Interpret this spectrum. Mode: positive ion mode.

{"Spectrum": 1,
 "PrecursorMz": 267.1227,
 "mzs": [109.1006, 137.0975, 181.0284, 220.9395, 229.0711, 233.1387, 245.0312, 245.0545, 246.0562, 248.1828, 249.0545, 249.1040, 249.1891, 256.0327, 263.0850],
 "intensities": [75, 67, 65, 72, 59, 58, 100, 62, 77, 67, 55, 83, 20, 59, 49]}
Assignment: Tentative composition C12H20NaO5+. Another ion of the same compound would help confirm this. Some main peaks are unassigned, so the spectrum may be mixed. RT = 203 s

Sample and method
Organism or sample type: Homo sapiens
Mass spectrometer: maXis
Study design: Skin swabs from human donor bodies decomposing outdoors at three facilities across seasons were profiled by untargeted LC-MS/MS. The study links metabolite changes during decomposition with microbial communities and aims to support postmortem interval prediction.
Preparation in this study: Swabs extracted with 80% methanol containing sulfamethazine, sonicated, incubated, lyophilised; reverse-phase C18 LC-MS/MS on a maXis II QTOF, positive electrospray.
Extract: 80% methanol
Clinical group: deceased
Material: skin swab
Treatment: decomposition of donor body outdoors
Method: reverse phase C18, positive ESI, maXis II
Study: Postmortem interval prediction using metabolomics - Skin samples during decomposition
